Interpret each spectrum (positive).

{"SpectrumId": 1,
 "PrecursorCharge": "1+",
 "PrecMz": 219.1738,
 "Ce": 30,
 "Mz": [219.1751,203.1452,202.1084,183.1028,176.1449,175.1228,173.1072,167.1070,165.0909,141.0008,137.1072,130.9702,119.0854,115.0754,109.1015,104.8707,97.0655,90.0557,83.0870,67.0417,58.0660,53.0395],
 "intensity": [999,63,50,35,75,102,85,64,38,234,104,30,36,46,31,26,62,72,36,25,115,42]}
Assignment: Best ion formula, uncertain: C15H23O+. The call may need more than this one scan. tR 305 s.

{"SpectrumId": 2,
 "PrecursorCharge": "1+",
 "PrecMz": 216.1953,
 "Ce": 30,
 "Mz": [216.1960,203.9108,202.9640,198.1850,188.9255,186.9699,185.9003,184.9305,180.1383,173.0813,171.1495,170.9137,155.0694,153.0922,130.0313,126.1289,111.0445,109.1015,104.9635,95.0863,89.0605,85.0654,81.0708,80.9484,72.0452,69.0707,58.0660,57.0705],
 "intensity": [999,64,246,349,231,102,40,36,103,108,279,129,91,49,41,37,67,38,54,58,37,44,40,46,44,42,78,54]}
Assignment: Ion formula C12H26NO2+; adduct and structure open. tR 305 s.

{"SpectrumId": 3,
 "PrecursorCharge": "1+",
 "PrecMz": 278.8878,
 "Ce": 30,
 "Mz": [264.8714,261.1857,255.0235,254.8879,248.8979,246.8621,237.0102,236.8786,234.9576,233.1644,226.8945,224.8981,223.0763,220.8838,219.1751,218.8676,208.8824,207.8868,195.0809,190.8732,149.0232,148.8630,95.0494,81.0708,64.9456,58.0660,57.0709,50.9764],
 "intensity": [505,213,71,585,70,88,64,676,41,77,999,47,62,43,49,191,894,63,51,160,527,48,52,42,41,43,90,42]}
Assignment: Reads as inorganic or metal-containing ion. tR 309 s.

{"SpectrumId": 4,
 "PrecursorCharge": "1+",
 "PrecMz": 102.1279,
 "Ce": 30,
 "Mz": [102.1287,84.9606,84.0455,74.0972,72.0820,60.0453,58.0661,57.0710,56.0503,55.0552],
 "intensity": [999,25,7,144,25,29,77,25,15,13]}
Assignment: Best ion formula, uncertain: C6H16N+. Likely class: Organonitrogen compounds. tR 313 s.
Peak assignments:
- 55.0552: C4H7+
- 57.0710: C4H9+
- 58.0661: C3H8N+
- 72.0820: C4H10N+
- 74.0972: C4H12N+
- 102.1287: precursor
Possible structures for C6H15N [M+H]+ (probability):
- Triethylamine, CCN(CC)CC 0.39
- none of these 0.61

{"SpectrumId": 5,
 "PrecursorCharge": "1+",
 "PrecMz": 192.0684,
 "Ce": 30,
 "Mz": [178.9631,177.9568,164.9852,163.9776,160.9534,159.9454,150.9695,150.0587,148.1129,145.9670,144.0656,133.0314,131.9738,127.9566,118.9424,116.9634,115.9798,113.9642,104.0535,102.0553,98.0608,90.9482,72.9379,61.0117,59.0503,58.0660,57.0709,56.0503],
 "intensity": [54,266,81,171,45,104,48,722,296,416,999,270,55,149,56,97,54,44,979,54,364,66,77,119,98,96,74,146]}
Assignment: [M+H]+ of C7H13NO3S, probably N-acetyl-dl-methionine, CSCCC(NC(C)=O)C(=O)O. Likely class: Carboxylic acids and derivatives. A better scan would help confirm this. tR 317 s.
Peak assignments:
- 56.0503: C3H6N+
- 57.0709: C4H9+
- 58.0660: C3H8N+
- 59.0503: C3H7O+
- 61.0117: C2H5S+
- 98.0608: C5H8NO+
- 102.0553: C4H8NO2+
- 104.0535: C4H10NS+
- 133.0314: C5H9O2S+ (piece *C(CCSC)C(=O)O)
- 144.0656: C6H10NO3+
- 150.0587: C5H12NO2S+
Possible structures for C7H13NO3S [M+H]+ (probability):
- N-acetyl-dl-methionine, CSCCC(NC(C)=O)C(=O)O 0.85
- none of these 0.15

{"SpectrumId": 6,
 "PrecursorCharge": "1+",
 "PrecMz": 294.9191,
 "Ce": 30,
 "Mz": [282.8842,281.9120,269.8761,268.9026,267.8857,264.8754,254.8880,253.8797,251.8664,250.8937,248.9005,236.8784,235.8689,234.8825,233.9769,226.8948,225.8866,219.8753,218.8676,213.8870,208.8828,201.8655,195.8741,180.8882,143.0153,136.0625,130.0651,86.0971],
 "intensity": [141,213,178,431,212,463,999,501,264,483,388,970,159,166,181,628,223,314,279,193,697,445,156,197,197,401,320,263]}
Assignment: Reads as inorganic or metal-containing ion. tR 318 s.

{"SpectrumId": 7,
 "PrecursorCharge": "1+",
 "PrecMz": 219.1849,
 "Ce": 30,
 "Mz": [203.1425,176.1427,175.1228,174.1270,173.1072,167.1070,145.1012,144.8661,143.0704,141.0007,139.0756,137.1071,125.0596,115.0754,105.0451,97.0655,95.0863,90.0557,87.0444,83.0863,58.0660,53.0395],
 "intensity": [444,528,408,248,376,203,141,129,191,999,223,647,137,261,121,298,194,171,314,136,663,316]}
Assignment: Fragments with one fitting formula: 105.0451 C6H5N2+, 95.0863 C7H11+, 83.0863 C6H11+. Formula: undetermined. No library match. tR 319 s.

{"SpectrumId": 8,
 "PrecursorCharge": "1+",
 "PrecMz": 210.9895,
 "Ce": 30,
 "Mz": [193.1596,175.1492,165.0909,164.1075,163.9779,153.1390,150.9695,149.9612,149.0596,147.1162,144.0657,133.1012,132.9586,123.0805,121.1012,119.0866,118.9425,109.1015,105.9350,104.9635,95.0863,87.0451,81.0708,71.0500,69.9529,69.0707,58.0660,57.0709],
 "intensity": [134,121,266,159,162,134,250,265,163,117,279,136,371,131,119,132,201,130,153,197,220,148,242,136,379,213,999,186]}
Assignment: Neutral losses: C2H4O2 to 150.9695. Fragments with one fitting formula: 71.0500 C4H7O+. Formula: undetermined. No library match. tR 321 s.

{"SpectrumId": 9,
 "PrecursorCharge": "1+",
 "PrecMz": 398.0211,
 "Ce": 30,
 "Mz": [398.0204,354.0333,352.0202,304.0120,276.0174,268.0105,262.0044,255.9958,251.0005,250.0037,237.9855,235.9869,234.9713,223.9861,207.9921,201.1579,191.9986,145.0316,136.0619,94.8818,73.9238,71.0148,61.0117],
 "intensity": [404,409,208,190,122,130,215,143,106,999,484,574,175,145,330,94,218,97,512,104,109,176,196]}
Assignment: Neutral losses: CO2 to 354.0333. Fragments with one fitting formula: 136.0619 C5H6N5+. Formula: undetermined. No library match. tR 321 s.

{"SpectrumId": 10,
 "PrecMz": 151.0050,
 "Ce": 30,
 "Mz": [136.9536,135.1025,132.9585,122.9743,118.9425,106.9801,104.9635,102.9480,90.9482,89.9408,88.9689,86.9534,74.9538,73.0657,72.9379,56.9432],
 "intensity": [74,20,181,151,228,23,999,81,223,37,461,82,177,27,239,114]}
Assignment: Reads as inorganic or metal-containing ion. tR 322 s.

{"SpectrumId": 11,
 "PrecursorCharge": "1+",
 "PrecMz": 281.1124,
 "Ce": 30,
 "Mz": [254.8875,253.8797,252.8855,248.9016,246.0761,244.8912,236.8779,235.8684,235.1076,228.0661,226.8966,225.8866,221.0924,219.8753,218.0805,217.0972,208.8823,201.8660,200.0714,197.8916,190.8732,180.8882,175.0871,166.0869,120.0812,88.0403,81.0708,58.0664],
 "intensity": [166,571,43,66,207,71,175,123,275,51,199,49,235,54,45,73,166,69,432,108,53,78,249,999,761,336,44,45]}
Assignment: [M+H]+ of C13H16N2O5; probably Asp-Phe, NC(CC(=O)O)C(=O)NC(Cc1ccccc1)C(=O)O or a near isomer. Likely class: Carboxylic acids and derivatives. tR 324 s.
Peak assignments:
- 81.0708: C6H9+
- 88.0403: C3H6NO2+
- 120.0812: C8H10N+
- 166.0869: C9H12NO2+
- 175.0871: C10H11N2O+
- 200.0714: C12H10NO2+
- 217.0972: C12H13N2O2+
- 221.0924: C11H13N2O3+
- 228.0661: C13H10NO3+
- 246.0761: C13H12NO4+
Possible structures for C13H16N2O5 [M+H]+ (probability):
- Asp-Phe, NC(CC(=O)O)C(=O)NC(Cc1ccccc1)C(=O)O 0.89
- none of these 0.11

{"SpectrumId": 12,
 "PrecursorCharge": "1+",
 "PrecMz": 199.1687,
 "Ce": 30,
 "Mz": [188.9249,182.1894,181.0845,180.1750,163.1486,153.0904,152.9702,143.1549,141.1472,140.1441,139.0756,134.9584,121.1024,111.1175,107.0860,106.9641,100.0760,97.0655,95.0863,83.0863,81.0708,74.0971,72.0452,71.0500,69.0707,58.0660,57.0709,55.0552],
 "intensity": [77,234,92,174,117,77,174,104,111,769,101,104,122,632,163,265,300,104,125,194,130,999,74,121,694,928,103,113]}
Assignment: Ion formula C12H23O2+; adduct and structure open. Much of the strong signal is not assigned to this ion. tR 324 s.

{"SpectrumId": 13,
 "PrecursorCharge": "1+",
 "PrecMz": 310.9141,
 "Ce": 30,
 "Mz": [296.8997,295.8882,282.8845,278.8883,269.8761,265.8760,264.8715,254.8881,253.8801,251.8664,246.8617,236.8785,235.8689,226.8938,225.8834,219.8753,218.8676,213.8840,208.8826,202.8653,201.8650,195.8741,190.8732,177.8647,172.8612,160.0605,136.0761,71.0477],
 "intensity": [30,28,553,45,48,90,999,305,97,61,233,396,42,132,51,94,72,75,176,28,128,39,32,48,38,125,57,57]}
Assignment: Reads as inorganic or metal-containing ion. tR 328 s.

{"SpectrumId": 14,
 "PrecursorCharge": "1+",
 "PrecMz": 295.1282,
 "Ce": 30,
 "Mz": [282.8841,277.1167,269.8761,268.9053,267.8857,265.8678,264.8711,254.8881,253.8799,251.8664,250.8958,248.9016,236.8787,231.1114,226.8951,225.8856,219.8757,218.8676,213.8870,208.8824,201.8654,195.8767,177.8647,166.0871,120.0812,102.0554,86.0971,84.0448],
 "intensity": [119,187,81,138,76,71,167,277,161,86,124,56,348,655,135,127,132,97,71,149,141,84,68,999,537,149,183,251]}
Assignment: [M+H]+ of C14H18N2O5; a weak lead is 4-amino-4-[(1-carboxy-2-phenylethyl)carbamoyl]butanoic acid, NC(CCC(=O)O)C(=O)NC(Cc1ccccc1)C(=O)O or something close to it. Likely class: Carboxylic acids and derivatives. The spectrum may be mixed. tR 328 s.
Peak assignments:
- 84.0448: C4H6NO+
- 86.0971: C5H12N+
- 102.0554: C4H8NO2+
- 120.0812: C8H10N+
- 166.0871: C9H12NO2+
Possible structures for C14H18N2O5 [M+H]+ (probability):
- 4-amino-4-[(1-carboxy-2-phenylethyl)carbamoyl]butanoic acid, NC(CCC(=O)O)C(=O)NC(Cc1ccccc1)C(=O)O 0.22
- Glutamylphenylalanine, NC(CCC(=O)NC(Cc1ccccc1)C(=O)O)C(=O)O 0.07
- none of these 0.71

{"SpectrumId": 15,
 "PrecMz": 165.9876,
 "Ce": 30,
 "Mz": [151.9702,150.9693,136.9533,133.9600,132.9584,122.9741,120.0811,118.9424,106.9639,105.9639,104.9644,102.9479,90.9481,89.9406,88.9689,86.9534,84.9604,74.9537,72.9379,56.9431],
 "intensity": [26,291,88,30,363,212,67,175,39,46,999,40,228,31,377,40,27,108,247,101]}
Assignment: Reads as inorganic or metal-containing ion. tR 331 s.

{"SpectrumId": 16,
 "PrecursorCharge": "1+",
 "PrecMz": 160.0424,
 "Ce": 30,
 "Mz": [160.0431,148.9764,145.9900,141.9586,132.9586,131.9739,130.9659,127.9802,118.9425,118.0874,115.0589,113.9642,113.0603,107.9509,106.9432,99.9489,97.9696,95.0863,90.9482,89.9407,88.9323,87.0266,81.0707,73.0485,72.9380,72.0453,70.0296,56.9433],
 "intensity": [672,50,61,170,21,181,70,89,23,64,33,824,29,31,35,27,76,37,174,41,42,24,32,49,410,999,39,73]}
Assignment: Best ion formula, uncertain: C6H10NO2S+. tR 333 s.

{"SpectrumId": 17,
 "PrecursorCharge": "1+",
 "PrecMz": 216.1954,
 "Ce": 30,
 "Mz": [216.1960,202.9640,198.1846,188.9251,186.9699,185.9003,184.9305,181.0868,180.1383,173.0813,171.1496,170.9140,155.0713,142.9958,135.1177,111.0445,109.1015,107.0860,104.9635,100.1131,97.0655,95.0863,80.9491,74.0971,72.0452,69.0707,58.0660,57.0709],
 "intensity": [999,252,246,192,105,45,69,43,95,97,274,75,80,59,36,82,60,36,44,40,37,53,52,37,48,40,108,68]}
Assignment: Ion formula C12H26NO2+; adduct and structure open. tR 339 s.

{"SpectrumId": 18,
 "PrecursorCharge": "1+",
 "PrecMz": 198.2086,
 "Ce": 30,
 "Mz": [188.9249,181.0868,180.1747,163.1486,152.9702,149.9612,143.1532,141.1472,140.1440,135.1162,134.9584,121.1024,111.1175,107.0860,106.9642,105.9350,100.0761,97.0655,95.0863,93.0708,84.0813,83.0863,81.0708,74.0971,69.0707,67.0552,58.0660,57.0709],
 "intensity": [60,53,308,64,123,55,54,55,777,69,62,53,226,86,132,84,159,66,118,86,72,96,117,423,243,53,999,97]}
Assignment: Fragments with one fitting formula: 140.1440 C9H18N+. Formula: undetermined. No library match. tR 339 s.

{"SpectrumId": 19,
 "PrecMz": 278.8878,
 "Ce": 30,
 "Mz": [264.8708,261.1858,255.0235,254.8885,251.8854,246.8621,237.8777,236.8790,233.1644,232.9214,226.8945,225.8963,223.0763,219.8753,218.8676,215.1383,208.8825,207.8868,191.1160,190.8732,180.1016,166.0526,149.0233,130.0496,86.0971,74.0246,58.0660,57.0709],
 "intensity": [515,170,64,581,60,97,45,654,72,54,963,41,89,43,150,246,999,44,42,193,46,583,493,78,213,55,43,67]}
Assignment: Reads as inorganic or metal-containing ion. tR 340 s.

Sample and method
Organism: Homo sapiens
Mass spectrometer: Agilent 6545 QTOF
Material: breast cancer cells
Genotype: control (empty vector)
Strain: MDA-MB-231
Extract: 80% methanol
This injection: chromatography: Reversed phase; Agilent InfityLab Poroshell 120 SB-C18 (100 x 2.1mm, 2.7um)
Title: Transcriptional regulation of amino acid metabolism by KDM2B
